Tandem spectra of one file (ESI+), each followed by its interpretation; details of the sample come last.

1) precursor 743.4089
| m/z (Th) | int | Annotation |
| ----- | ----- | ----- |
| 96.049 | 8 |  |
| 127.035 | 8 |  |
| 156.075 | 8 |  |
| 209.077 | 8 |  |
| 220.209 | 9 |  |
| 221.074 | 11 |  |
| 231.082 | 9 | C17H11O+ |
| 255.232 | 12 | C16H31O2+ |
| 272.048 | 8 |  |
| 297.150 | 9 |  |
| 337.104 | 8 | C20H17O5+ |
| 341.152 | 8 | C24H21O2+ |
| 354.118 | 8 |  |
| 370.094 | 8 |  |
| 383.278 | 40 | C22H39O5+ |
| 384.282 | 10 |  |
| 401.287 | 100 | C22H41O6+ |
| 402.289 | 13 |  |
| 403.293 | 12 |  |
| 405.169 | 9 |  |
| 413.426 | 10 |  |
| 419.296 | 27 | C22H43O7+ |
| 483.801 | 9 |  |
| 581.352 | 9 | C28H53O12+ |
| 582.366 | 8 |  |
| 597.227 | 9 |  |
| 608.700 | 8 |  |
| 620.088 | 9 |  |
Call: Best ion formula, uncertain: C34H63O17+. (p = 0.50). Retention 4.0 min.

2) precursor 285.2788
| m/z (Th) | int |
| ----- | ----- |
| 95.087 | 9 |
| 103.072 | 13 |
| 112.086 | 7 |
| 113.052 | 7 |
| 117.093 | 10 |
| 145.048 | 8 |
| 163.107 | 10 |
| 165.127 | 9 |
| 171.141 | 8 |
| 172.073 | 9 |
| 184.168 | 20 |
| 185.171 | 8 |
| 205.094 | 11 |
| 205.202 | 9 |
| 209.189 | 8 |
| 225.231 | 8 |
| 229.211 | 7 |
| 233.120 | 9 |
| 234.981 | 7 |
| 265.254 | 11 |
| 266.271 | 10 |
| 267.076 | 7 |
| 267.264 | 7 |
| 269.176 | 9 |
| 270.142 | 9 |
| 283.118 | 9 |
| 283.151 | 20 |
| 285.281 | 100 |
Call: Best ion formula, uncertain: C18H37O2+. A better scan would help confirm this. Retention 3.1 min.

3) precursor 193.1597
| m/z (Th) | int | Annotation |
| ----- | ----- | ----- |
| 95.087 | 9 | C7H11+ |
| 101.026 | 12 |  |
| 105.033 | 100 |  |
| 107.085 | 13 | C8H11+ |
| 109.060 | 8 |  |
| 115.054 | 9 |  |
| 119.084 | 17 | C9H11+ |
| 120.088 | 8 |  |
| 123.044 | 18 |  |
| 123.118 | 8 | C9H15+ |
| 131.979 | 8 |  |
| 133.100 | 26 | C10H13+ |
| 134.098 | 8 |  |
| 135.117 | 84 | C10H15+ |
| 136.121 | 6 |  |
| 138.101 | 8 |  |
| 139.981 | 5 |  |
| 143.074 | 10 |  |
| 161.065 | 9 |  |
| 172.980 | 8 |  |
| 173.108 | 8 |  |
| 173.129 | 8 |  |
| 174.103 | 9 |  |
| 175.148 | 31 | C13H19+ |
| 177.089 | 7 |  |
Call: Best ion formula, uncertain: C13H21O+. (p = 0.86). Retention 3.8 min.
Ranked candidates for C13H20O [M+H]+: beta-ionone, CC(=O)C=CC1=C(C)CCCC1(C)C (0.24); Ionone, CC(=O)C=CC1C(C)=CCCC1(C)C (0.09); 4-(3,5,6-trimethylcyclohex-2-en-1-yl)but-3-en-2-one, CC(=O)C=CC1C=C(C)CC(C)C1C (0.05); CC1(C)CCCC2=C1CC(C=O)CC2 (0.04); something else (0.58)

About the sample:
Species: Homo sapiens
Instrument: maXis
Material: skin swab
Data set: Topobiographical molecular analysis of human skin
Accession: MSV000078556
